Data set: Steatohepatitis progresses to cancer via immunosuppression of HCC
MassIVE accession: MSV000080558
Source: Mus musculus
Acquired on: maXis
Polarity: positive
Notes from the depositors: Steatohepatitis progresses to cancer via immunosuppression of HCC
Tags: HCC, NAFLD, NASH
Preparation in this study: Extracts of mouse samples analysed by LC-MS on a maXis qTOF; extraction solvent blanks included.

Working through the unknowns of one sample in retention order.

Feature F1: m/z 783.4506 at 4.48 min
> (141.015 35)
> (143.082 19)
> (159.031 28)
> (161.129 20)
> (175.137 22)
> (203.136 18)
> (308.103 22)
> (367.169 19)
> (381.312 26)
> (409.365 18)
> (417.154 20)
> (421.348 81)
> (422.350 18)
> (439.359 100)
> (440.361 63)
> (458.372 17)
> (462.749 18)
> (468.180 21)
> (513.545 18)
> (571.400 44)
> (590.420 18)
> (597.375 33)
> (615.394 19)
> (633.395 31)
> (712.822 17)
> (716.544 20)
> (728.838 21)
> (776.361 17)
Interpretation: Best ion formula, uncertain: C41H67O14+.

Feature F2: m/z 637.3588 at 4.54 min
> (195.083 6) [C7H15O6+]
> (212.127 8) [C11H18NO3+]
> (234.898 6)
> (241.129 9)
> (299.137 11) [C17H19N2O3+]
> (343.164 23)
> (344.171 23) [C22H22N3O+]
> (364.028 6)
> (408.229 7)
> (438.200 6) [C24H28N3O5+]
> (466.232 100) [C26H32N3O5+]
> (467.241 57) [C28H35O6+]
> (468.250 29) [C22H36N4O7+•]
> (469.250 16) [C28H37O6+]
> (495.066 8)
> (507.775 6)
> (519.310 6)
> (584.965 6)
> (591.317 96)
> (592.318 33)
> (593.325 8)
> (597.307 8)
> (617.468 8)
> (629.267 6)
> (634.138 7)
> (634.306 11)
> (634.366 6)
> (637.356 57) [C35H49N4O7+ precursor]
Interpretation: Best ion formula, uncertain: C35H49N4O7+. Confidence 0.69.

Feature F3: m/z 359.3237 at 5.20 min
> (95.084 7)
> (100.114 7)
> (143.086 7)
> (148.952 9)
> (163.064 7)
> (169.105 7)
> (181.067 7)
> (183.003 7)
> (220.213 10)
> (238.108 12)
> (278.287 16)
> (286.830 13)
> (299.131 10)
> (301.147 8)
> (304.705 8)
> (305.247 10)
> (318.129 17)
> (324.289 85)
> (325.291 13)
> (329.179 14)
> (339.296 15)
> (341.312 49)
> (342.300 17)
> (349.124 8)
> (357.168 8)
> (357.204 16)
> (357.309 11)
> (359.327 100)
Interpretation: Neutral losses: H2O to 341.312.

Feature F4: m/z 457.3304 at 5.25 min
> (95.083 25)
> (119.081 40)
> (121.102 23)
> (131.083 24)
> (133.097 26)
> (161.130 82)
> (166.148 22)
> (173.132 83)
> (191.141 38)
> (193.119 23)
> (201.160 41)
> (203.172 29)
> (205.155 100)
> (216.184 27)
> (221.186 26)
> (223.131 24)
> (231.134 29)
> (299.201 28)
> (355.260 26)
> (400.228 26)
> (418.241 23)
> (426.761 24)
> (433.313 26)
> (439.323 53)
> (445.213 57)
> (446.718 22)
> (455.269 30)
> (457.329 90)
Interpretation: Composition C29H45O4+; not identified further. This scan alone may not settle the call. Some main peaks are unassigned, so the spectrum may be mixed.

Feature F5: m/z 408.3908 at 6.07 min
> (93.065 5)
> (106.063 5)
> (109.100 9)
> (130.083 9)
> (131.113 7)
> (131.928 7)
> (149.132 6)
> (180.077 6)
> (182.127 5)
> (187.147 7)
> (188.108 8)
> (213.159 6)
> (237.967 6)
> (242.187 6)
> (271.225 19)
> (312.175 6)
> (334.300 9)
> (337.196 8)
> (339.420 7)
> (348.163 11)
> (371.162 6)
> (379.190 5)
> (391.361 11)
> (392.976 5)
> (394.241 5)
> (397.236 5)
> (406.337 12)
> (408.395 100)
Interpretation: Neutral losses: NH3 to 391.361. By mass alone: 109.100 C8H13+, 106.063 C7H8N+.

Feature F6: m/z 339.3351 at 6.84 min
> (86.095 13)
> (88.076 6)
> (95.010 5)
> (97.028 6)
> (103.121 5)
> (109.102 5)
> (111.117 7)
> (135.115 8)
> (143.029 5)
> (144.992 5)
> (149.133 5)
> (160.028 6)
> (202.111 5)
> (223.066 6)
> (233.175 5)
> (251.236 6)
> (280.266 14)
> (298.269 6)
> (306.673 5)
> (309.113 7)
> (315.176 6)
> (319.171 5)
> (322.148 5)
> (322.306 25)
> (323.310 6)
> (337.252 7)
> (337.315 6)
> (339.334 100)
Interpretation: Best ion formula, uncertain: C21H43N2O+.

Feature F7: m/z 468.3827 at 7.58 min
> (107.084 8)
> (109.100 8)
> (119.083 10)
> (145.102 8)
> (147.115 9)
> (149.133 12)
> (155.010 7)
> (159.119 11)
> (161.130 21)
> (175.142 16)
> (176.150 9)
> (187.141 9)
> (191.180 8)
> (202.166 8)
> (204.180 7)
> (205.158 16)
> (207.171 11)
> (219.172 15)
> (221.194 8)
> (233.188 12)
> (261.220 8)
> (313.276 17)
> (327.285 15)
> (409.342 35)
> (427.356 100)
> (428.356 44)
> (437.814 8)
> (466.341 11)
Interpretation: By mass alone: 161.130 C12H17+, 147.115 C11H15+, 109.100 C8H13+, 107.084 C8H11+.

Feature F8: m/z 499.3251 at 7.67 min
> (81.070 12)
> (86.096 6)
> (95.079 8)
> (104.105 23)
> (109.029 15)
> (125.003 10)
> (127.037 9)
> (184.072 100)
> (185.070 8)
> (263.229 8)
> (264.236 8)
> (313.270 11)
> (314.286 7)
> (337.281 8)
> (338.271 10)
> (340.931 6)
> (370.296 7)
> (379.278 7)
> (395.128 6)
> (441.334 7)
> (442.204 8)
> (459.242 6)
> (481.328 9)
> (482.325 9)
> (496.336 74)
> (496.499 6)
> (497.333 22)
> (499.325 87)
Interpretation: By mass alone: 104.105 C5H14NO+, 86.096 C5H12N+, 81.070 C6H9+. Commonly read as 104.105 (choline), though other structures fit.

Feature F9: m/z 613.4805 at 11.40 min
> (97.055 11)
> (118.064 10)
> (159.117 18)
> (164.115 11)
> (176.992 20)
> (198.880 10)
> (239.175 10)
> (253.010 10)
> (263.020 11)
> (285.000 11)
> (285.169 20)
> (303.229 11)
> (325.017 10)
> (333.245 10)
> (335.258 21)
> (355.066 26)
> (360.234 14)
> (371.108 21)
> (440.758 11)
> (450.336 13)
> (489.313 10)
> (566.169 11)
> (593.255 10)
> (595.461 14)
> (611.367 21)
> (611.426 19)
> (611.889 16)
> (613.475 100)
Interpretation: Best ion formula, uncertain: C39H65O5+.

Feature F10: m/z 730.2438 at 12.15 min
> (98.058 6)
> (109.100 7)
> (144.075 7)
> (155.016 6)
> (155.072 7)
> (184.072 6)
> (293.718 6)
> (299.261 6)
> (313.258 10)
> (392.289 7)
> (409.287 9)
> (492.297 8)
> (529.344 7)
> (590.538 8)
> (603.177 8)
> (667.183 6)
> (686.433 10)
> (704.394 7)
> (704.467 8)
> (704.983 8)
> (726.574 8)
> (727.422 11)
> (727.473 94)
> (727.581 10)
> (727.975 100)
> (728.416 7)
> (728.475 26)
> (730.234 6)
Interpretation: By mass alone: 109.100 C8H13+.

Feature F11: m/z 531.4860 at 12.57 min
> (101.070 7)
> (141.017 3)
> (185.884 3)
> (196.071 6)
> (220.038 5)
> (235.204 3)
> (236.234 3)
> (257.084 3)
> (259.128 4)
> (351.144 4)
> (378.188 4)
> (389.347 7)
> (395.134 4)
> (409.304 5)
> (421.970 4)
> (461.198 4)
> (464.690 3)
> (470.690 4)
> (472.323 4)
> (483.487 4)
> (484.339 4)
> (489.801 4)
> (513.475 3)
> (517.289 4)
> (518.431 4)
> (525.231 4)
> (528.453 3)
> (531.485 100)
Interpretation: Best ion formula, uncertain: C34H63N2O2+.

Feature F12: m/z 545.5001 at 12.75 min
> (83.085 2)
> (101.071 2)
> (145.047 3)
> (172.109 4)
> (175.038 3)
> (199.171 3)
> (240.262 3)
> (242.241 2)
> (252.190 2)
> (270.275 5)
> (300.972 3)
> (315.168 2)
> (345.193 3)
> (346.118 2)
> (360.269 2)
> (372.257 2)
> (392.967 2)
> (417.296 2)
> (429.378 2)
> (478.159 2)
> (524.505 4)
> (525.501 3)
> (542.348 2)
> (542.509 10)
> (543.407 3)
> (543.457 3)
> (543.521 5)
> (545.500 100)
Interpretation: By mass alone: 101.071 C4H9N2O+, 83.085 C6H11+.

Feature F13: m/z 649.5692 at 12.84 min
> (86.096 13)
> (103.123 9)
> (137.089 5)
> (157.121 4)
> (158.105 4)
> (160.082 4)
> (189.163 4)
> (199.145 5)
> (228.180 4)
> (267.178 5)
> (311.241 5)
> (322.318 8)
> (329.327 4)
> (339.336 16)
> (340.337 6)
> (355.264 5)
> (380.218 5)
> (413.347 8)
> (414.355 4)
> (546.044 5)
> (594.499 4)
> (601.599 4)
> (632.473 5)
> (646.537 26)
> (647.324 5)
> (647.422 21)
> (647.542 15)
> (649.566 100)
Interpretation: By mass alone: 103.123 C5H15N2+, 86.096 C5H12N+. Commonly read as 86.096 (leucine or isoleucine immonium), though other structures fit.

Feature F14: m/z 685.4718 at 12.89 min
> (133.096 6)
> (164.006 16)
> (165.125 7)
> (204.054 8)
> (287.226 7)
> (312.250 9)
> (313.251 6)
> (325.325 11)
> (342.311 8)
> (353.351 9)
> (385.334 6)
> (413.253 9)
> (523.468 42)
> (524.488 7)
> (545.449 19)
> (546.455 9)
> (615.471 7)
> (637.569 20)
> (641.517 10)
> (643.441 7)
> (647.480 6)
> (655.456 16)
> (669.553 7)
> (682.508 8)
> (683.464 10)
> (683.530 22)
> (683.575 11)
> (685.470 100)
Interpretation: Best ion formula, uncertain: C36H71NaO8P+. Another ion of the same compound would help confirm this.

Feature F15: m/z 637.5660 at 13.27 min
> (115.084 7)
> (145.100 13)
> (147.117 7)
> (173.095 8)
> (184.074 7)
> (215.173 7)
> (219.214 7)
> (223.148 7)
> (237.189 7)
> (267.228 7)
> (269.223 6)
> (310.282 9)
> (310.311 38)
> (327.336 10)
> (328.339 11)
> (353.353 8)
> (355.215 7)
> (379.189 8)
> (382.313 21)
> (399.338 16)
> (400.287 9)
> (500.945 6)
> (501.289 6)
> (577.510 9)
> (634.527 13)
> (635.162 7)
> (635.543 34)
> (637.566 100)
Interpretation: By mass alone: 145.100 C11H13+, 115.084 C5H11N2O+.
